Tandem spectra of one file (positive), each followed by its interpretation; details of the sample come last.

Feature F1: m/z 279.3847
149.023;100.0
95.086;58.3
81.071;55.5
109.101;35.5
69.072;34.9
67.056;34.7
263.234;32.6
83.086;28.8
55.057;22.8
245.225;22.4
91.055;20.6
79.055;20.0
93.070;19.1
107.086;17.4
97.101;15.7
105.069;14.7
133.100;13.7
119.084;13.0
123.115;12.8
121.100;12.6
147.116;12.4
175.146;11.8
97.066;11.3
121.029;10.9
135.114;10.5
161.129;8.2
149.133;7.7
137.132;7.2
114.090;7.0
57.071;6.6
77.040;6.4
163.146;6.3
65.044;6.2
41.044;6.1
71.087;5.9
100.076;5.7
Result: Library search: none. No formula scored well. By mass alone: 79.055 C6H7+, 71.087 C5H11+, 69.072 C5H9+, 67.056 C5H7+, 57.071 C4H9+. Retention 8.3 min.

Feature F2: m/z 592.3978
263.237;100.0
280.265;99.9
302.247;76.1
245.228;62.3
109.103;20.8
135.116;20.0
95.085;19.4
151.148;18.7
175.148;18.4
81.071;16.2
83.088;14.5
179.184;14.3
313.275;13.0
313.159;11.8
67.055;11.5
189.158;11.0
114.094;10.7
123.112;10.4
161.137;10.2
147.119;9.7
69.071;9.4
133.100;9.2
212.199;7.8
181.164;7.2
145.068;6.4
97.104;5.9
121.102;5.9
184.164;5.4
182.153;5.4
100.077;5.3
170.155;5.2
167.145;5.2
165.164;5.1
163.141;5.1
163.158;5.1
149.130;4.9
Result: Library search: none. Formula candidates: C37H54NO5+ 0.09. By mass alone: 121.102 C9H13+, 100.077 C5H10NO+, 81.071 C6H9+, 69.071 C5H9+, 67.055 C5H7+. Retention 8.3 min.

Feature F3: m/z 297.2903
81.072;100.0
95.087;90.8 C7H11+
245.227;69.4
69.072;61.1
263.237;60.3
67.056;59.7
83.088;47.3
109.102;46.9 C8H13+
55.057;45.2
280.264;31.9 C18H34NO+ (loss of NH3)
97.102;31.2 C7H13+
93.071;30.0 C7H9+
91.055;29.2 C7H7+
123.117;26.5 C9H15+
79.055;26.4 C6H7+
121.102;25.4 C9H13+
105.071;24.5 C8H9+
119.087;23.4 C9H11+
133.100;23.1 C10H13+
163.148;22.5 C12H19+
147.115;20.1
107.087;19.9 C8H11+
161.133;18.9 C12H17+
97.067;18.1
135.117;17.3 C10H15+
149.134;15.5 C11H17+
175.147;14.4
189.164;14.1
41.043;13.6
86.061;12.7 C4H8NO+
137.134;12.7 C10H17+
100.077;12.5 C5H10NO+
111.080;11.5 C7H11O+
165.167;11.1
57.073;10.4
114.092;10.3 C6H12NO+
Result: Composition C18H37N2O+; not identified further. Another ion of the same compound would help confirm this. Retention 8.4 min.

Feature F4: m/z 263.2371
81.070;100.0 C6H9+
67.056;85.6 C5H7+
95.085;82.9 C7H11+
263.234;39.7
79.055;37.2 C6H7+
109.101;35.0 C8H13+
93.070;26.5 C7H9+
91.054;25.9 C7H7+
107.085;17.1 C8H11+
123.116;14.9 C9H15+
105.070;12.7 C8H9+
121.099;12.2
245.224;11.7
133.100;11.4
77.040;11.1 C6H5+
55.057;10.6
69.072;10.3 C5H9+
147.115;9.8
119.084;8.2 C9H11+
135.115;7.7
83.085;7.4 C6H11+
161.131;6.8
149.130;6.6
137.130;6.1
175.146;5.8
163.145;5.5
65.039;5.3 C5H5+
97.064;5.2 C6H9O+
151.146;4.4
99.081;4.2 C6H11O+
189.160;4.1
41.043;4.1
165.163;3.8
97.101;3.7
57.071;3.5
111.079;2.8
Result: Composition C18H31O+; not identified further. Likely class: Fatty Acyls. Retention 8.4 min.

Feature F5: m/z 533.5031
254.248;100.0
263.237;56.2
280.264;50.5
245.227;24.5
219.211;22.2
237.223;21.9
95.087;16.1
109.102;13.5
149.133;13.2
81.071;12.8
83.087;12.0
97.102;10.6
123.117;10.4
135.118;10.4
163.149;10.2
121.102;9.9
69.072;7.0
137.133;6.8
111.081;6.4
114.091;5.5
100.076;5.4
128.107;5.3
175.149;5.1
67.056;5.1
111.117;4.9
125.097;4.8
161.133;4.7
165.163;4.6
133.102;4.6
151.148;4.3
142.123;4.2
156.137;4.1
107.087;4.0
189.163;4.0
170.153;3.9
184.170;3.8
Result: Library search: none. Formula candidates: C34H65N2O2+ 0.46. By mass alone: 163.149 C12H19+, 137.133 C10H17+, 135.118 C10H15+, 121.102 C9H13+, 109.102 C8H13+, 97.102 C7H13+, 95.087 C7H11+, 83.087 C6H11+, 81.071 C6H9+, 67.056 C5H7+. Retention 8.3 min.

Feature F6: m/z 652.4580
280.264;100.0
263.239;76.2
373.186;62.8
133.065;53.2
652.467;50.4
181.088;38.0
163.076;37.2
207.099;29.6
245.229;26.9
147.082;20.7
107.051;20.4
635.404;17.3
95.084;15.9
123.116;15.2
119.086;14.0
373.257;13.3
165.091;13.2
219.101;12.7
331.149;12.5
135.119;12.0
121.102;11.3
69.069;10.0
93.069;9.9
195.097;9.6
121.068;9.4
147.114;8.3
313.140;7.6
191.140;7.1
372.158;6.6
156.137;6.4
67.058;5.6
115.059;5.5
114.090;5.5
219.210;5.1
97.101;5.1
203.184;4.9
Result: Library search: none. No formula scored well. By mass alone: 121.102 C9H13+, 119.086 C9H11+, 97.101 C7H13+, 69.069 C5H9+. Retention 8.3 min.

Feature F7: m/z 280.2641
81.071;100.0 C6H9+
95.086;90.6 C7H11+
67.056;63.8
69.072;57.0 C5H9+
109.101;48.3 C8H13+
83.087;47.7 C6H11+
93.071;40.8 C7H9+
79.055;40.4 C6H7+
91.055;36.2 C7H7+
105.070;32.3 C8H9+
107.086;28.3 C8H11+
263.235;24.9 C18H31O+ (loss of NH3)
119.085;24.2 C9H11+
133.101;23.7 C10H13+
121.101;23.3 C9H13+
97.101;23.0 C7H13+
245.226;21.4 C18H29+ (loss of H2O + NH3)
123.116;19.8 C9H15+
55.056;19.6
147.117;17.5 C11H15+
135.116;15.9 C10H15+
100.076;15.0 C5H10NO+
280.263;14.5 C18H34NO+ (precursor)
161.132;14.1
149.132;13.2 C11H17+
41.043;12.1
77.040;11.8 C6H5+
175.147;11.7
57.072;11.4
163.147;10.9 C12H19+
114.091;10.6 C6H12NO+
86.061;9.4 C4H8NO+
111.081;9.4 C7H11O+
137.132;8.1 C10H17+
189.163;7.4
71.087;7.1 C5H11+
Result: Composition C18H34NO+; not identified further. Likely class: Fatty Acyls. Retention 8.3 min.

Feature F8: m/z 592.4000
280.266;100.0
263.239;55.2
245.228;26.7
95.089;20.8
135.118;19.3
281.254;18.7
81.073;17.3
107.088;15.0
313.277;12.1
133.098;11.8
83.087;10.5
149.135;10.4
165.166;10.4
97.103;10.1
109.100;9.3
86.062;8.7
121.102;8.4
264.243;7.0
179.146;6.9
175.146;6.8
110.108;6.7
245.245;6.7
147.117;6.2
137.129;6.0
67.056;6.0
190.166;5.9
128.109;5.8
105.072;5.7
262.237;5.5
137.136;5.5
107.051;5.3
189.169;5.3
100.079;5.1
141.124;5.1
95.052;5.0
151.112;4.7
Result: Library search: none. No formula scored well. By mass alone: 147.117 C11H15+, 135.118 C10H15+, 128.109 C7H14NO+, 121.102 C9H13+, 86.062 C4H8NO+. Retention 8.4 min.

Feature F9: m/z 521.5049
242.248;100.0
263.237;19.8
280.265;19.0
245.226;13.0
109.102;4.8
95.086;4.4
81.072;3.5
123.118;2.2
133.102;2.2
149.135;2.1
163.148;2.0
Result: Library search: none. Formula candidates: C33H65N2O2+ 0.48. Retention 8.4 min.

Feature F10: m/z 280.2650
81.072;100.0
95.087;97.2 C7H11+
69.072;63.9
67.057;62.4
83.087;53.1 C6H11+
109.102;49.3 C8H13+
93.071;44.2 C7H9+
79.056;38.5
91.056;35.4 C7H7+
105.071;32.2 C8H9+
107.087;31.0 C8H11+
97.102;28.7 C7H13+
263.237;27.6 C18H31O+ (loss of NH3)
133.102;26.0 C10H13+
121.102;25.5 C9H13+
245.227;25.1 C18H29+ (loss of H2O + NH3)
123.118;24.9 C9H15+
55.057;24.4
119.087;23.8 C9H11+
280.264;19.2 C18H34NO+ (precursor)
147.118;19.1 C11H15+
135.118;16.9 C10H15+
161.133;15.3
100.077;15.2 C5H10NO+
149.134;15.0 C11H17+
57.073;14.1
163.149;13.4 C12H19+
175.149;13.2
114.092;12.9 C6H12NO+
111.082;12.2 C7H11O+
137.133;11.8 C10H17+
41.043;11.5
77.041;10.9
86.062;10.4 C4H8NO+
125.097;9.5 C8H13O+
189.164;9.5
Result: Composition C18H34NO+; not identified further. Likely class: Fatty Acyls. Retention 8.4 min.

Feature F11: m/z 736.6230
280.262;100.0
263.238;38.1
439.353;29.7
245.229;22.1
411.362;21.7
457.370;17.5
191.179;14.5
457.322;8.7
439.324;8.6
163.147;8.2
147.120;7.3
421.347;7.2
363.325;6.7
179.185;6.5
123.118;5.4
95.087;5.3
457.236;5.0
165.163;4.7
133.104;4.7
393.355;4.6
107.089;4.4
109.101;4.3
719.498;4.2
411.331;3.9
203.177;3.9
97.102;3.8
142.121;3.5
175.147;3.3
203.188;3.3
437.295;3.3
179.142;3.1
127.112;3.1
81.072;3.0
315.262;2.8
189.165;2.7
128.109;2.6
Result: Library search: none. No formula scored well. By mass alone: 123.118 C9H15+, 95.087 C7H11+. Retention 8.4 min.

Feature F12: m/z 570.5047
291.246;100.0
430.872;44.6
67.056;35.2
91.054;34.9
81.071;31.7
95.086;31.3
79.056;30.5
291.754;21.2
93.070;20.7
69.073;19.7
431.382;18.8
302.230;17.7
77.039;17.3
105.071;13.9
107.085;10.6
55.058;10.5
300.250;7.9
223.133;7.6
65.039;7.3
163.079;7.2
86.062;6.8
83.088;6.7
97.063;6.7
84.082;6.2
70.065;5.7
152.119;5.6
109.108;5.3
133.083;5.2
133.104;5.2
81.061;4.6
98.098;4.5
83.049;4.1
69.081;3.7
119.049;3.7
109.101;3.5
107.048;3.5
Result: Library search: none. No formula scored well. By mass alone: 95.086 C7H11+, 93.070 C7H9+, 84.082 C5H10N+, 81.071 C6H9+, 77.039 C6H5+, 70.065 C4H8N+, 65.039 C5H5+. Retention 8.4 min.

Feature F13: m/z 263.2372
81.072;100.0
95.087;92.0 C7H11+
67.056;83.3
109.102;43.6 C8H13+
263.237;41.4 C18H31O+ (precursor)
79.056;31.6 C6H7+
93.071;26.4 C7H9+
245.226;17.1 C18H29+ (loss of H2O)
123.119;16.1 C9H15+
91.055;14.8 C7H7+
107.086;13.8 C8H11+
105.071;13.6 C8H9+
121.102;13.0 C9H13+
119.087;12.8 C9H11+
147.117;11.1 C11H15+
133.101;10.5 C10H13+
69.072;9.8
77.040;8.8 C6H5+
55.057;8.6
161.135;7.0
163.149;7.0 C12H19+
135.118;6.9 C10H15+
83.087;6.7 C6H11+
65.040;6.0 C5H5+
149.133;5.5 C11H17+
137.133;5.4 C10H17+
165.163;4.1 C12H21+ (loss of C6H10O)
41.044;4.1
97.066;4.0
175.148;3.5
99.082;3.3
151.147;3.0
189.164;3.0
57.073;3.0
111.082;2.8
97.101;2.4
Result: Composition C18H31O+; not identified further. Likely class: Fatty Acyls. Retention 8.4 min.

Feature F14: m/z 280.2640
81.072;100.0
95.087;92.8 C7H11+
67.057;60.7
69.072;59.6
83.087;51.4
109.102;47.4 C8H13+
93.072;43.9 C7H9+
79.056;36.2
91.056;30.2
107.087;30.1 C8H11+
105.071;27.9 C8H9+
55.058;26.8
97.102;26.7 C7H13+
263.237;26.4 C18H31O+ (loss of NH3)
119.087;24.3 C9H11+
121.102;24.0 C9H13+
133.103;23.8 C10H13+
123.118;23.6 C9H15+
245.227;23.1 C18H29+ (loss of H2O + NH3)
280.264;18.8 C18H34NO+ (precursor)
147.118;18.7 C11H15+
135.118;17.5 C10H15+
57.073;16.5
100.078;15.9
161.134;15.9
149.134;15.1 C11H17+
114.093;13.0 C6H12NO+
163.149;12.9 C12H19+
175.150;12.4
41.043;12.0
111.082;11.4 C7H11O+
137.134;11.0 C10H17+
86.062;9.9
189.165;9.7
77.041;9.1
125.097;8.7 C8H13O+
Result: Composition C18H34NO+; not identified further. Likely class: Fatty Acyls. Retention 8.4 min.

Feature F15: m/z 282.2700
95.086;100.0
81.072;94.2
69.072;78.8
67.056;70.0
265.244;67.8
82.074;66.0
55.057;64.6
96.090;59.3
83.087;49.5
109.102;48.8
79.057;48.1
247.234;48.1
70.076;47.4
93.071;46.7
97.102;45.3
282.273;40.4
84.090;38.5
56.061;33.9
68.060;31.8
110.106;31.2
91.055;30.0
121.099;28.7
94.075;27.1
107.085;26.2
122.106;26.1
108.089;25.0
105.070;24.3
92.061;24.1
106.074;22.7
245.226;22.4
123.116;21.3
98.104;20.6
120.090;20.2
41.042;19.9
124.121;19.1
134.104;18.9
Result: Ion formula probably C18H34NO+. What was isolated is the M+2 isotope of that ion. Retention 8.3 min.

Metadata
Source given for the study: unidentified soil organisms
Acquired on: TripleTOF 5600
Sample: method: positive mode, TripleTOF 5600; material: soil
Data set: Nitrogen deposition soil samples
Tags: untargeted soil metabolomics
Accession: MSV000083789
